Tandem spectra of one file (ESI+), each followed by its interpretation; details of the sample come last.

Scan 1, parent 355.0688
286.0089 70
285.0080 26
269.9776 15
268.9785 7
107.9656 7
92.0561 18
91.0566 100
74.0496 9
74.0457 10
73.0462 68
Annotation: Reads as metal adduct ion. A better scan would help confirm this. RT 6.5 min.

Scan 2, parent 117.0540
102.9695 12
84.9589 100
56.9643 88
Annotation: Tentative composition C5H9O3+. This spectrum alone may not be enough to confirm it. Some main peaks are unassigned, so the spectrum may be mixed. RT 6.5 min.

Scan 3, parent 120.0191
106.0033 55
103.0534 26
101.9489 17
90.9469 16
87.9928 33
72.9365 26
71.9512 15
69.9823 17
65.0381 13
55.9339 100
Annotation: Neutral losses: CH4O to 87.9928. Low-mass fragments fit 65.0381 C5H5+. RT 6.5 min.

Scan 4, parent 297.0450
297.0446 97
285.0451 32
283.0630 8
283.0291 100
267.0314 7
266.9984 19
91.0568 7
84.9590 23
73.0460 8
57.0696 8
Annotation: Low-mass fragments fit 57.0696 C4H9+. Candidate ion formulas, none certain: C10H9N4O7+, score 0.50. RT 6.5 min.

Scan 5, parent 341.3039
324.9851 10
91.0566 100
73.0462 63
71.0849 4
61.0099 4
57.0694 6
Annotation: Ion formula C21H41O3+; adduct and structure open. A better scan would help confirm this. Some main peaks are unassigned, so the spectrum may be mixed. RT 6.5 min.

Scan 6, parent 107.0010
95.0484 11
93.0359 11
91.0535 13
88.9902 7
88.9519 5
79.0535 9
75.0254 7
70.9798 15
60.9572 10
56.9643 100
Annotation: Neutral losses: 2 H2O to 70.9798. RT 6.5 min.

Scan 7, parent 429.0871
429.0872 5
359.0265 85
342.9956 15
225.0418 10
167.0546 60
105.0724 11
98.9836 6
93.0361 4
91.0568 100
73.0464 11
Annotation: Reads as siloxane background ion. RT 6.5 min.

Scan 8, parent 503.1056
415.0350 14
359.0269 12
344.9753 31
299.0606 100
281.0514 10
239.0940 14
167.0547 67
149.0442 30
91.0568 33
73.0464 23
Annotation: Reads as siloxane background ion. RT 6.5 min.

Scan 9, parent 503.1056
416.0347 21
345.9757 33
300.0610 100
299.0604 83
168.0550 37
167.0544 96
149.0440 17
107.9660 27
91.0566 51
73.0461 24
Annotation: Reads as siloxane background ion. RT 6.5 min.

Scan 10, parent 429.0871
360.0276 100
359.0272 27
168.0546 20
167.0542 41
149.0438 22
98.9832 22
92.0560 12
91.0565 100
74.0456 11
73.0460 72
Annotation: Reads as siloxane background ion. A better scan would help confirm this. RT 6.5 min.

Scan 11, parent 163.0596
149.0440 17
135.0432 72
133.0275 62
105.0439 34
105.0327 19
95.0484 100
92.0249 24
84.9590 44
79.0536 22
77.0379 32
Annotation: Tentative composition C6H11O5+. Another ion of the same compound would help confirm this. RT 6.5 min.

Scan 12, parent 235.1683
235.1682 100 C15H23O2+ precursor
179.1055 44 C11H15O2+ (C4H8 lost)
109.1004 5 C8H13+ (C7H10O2 lost)
95.0847 9 C7H11+ (C8H12O2 lost)
93.0695 7 C7H9+ (C8H14O2 lost)
84.9591 15
81.0693 8 C6H9+ (C9H14O2 lost)
67.0536 10 C5H7+ (C10H16O2 lost)
57.0694 91 C4H9+ (C11H14O2 lost)
56.9645 6
Annotation: [M+H]+ of C15H22O2; a weak lead is 3,5-Ditert-butyl-4-hydroxybenzaldehyde, CC(C)(C)c1cc(C=O)cc(C(C)(C)C)c1O or something close to it. RT 6.5 min.
Structure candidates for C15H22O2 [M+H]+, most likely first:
  3,5-Ditert-butyl-4-hydroxybenzaldehyde, CC(C)(C)c1cc(C=O)cc(C(C)(C)C)c1O 0.18
  3,5-Di-tert-butylsalicylaldehyde, CC(C)(C)c1cc(C=O)c(O)c(C(C)(C)C)c1 0.12
  not listed 0.70

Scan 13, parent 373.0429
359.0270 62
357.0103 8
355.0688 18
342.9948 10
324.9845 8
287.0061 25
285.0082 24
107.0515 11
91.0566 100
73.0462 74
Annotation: Reads as siloxane background ion. RT 6.5 min.

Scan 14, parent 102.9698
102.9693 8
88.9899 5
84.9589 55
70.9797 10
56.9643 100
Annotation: Likely calcium adduct ion: CaCH3O3+. RT 6.5 min.

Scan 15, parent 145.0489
130.9809 42
117.0689 16
99.0432 76 C5H7O2+ (CH2O2 lost)
84.9589 100
83.0120 33 C4H3O2+ (C2H6O2 lost)
71.0485 43 C4H7O+ (C2H2O3 lost)
57.0330 21 C3H5O+ (C3H4O3 lost)
56.9643 56
55.0174 23 C3H3O+ (C3H6O3 lost)
53.0381 33 C4H5+ (C2H4O4 lost)
Annotation: Ion formula C6H9O4+; adduct and structure open. RT 6.5 min.

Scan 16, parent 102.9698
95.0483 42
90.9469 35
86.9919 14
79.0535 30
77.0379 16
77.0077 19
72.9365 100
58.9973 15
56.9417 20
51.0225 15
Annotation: No confident match or formula. RT 6.5 min.

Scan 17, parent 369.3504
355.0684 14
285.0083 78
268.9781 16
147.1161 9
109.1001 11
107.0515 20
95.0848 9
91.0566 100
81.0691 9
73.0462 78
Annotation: Ion formula C27H45+; adduct and structure open. A better scan would help confirm this. Some main peaks are unassigned, so the spectrum may be mixed. RT 6.5 min.

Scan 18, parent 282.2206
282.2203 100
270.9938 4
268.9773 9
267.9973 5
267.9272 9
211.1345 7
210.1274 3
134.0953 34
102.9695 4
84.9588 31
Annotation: Ion formula C20H28N+; adduct and structure open. RT 6.5 min.

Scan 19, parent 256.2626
256.2622 100 C16H34NO+ precursor
214.9309 6
102.0905 14 C5H12NO+ (C11H22 lost)
88.0749 22 C4H10NO+ (C12H24 lost)
84.9588 21
74.0592 5 C3H8NO+ (C13H26 lost)
71.0848 7 C5H11+ (C11H23NO lost)
69.0694 4 C5H9+ (C11H25NO lost)
57.0693 20 C4H9+ (C12H25NO lost)
55.0539 4 C4H7+
Annotation: [M+H]+ of C16H33NO; probably Palmitamide, CCCCCCCCCCCCCCCC(N)=O or a near isomer. RT 6.5 min.
Structure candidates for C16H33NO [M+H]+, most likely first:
  Palmitamide, CCCCCCCCCCCCCCCC(N)=O 0.44
  not listed 0.56

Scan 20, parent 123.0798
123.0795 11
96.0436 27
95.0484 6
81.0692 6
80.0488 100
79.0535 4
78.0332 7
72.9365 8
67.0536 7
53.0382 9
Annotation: Tentative composition C8H11O+. Another ion of the same compound would help confirm this. Some main peaks are unassigned, so the spectrum may be mixed. RT 6.5 min.

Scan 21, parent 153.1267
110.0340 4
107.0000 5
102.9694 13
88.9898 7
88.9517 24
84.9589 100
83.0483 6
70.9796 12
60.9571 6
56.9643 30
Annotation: C10H17O+; most likely C10H16O as [M+H]+. No structure assigned. Some main peaks are unassigned, so the spectrum may be mixed. RT 6.5 min.

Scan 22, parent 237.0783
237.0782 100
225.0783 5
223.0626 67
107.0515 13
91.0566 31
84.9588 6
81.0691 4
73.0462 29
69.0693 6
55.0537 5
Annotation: Reads as siloxane background ion. RT 6.5 min.

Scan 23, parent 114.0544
114.0542 100 C5H8NO2+ precursor
96.0800 19
86.0705 21
86.0592 19 C4H8NO+ (CO lost)
79.0535 31
70.0645 20 C4H8N+ (CO2 lost)
69.0692 39
68.0489 80 C4H6N+ (CH2O2 lost)
55.0538 18 C4H7+ (CHNO2 lost)
55.0174 22 C3H3O+ (C2H5NO lost)
Annotation: C5H8NO2+; most likely C5H7NO2 as [M+H]+. No structure assigned. RT 6.5 min.

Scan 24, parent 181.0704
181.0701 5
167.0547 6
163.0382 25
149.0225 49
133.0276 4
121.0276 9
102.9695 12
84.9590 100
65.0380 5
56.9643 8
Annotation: Tentative composition C7H9N4O2+. A better scan would help confirm this. Some main peaks are unassigned, so the spectrum may be mixed. RT 6.5 min.

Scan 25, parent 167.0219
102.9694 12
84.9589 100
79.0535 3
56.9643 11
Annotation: Reads as inorganic or metal-containing ion. RT 6.5 min.

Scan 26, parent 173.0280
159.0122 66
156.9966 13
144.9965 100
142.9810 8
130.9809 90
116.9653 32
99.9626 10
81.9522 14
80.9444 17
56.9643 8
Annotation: Reads as inorganic or metal-containing ion. RT 6.6 min.

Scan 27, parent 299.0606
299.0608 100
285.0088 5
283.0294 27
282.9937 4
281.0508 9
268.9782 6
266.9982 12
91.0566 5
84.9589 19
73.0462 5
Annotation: Unassigned. RT 6.6 min.

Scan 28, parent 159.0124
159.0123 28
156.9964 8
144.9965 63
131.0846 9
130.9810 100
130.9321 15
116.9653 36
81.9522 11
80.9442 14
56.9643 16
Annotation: Neutral losses: C2H4 to 130.9810, C3H6 to 116.9653. RT 6.6 min.

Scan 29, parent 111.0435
111.0431 64 C6H7O2+ precursor
97.0068 27
83.0596 26
83.0484 27 C5H7O+ (CO lost)
82.0518 42
65.0380 56 C5H5+ (CH2O2 lost)
60.9571 20
56.9643 38
55.0538 100 C4H7+ (C2O2 lost)
55.0174 44 C3H3O+ (C3H4O lost)
Annotation: C6H7O2+; most likely C6H6O2 as [M+H]+. No structure assigned. RT 6.6 min.
Structure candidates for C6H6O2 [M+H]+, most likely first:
  Hydroquinone, Oc1ccc(O)cc1 0.05
  Resorcinol, Oc1cccc(O)c1 0.04
  Catechol, Oc1ccccc1O 0.04
  not listed 0.87

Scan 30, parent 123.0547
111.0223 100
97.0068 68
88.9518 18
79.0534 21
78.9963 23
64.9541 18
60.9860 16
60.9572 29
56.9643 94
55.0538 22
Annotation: Ion formula C6H7N2O+; adduct and structure open. A better scan would help confirm this. Some main peaks are unassigned, so the spectrum may be mixed. RT 6.6 min.

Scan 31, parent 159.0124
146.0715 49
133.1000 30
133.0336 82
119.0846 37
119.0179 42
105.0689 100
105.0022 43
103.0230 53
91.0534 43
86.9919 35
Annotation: No annotation. RT 6.6 min.

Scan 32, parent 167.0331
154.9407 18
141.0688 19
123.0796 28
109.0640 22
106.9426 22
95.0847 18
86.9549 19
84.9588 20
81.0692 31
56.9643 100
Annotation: Tentative composition C8H7O4+. Some main peaks are unassigned, so the spectrum may be mixed. RT 6.6 min.

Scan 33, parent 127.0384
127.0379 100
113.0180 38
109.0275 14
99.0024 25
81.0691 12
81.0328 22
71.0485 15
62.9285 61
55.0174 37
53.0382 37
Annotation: Tentative composition C6H7O3+. RT 6.6 min.

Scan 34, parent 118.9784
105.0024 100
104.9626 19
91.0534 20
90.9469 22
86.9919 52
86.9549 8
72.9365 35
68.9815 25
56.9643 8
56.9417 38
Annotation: Likely iron adduct ion: FeC2H7O2+. RT 6.6 min.

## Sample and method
Mass spectrometer: Orbitrap Fusion Lumos
Method: C18 HSS T3, positive mode
Run type: blank
Data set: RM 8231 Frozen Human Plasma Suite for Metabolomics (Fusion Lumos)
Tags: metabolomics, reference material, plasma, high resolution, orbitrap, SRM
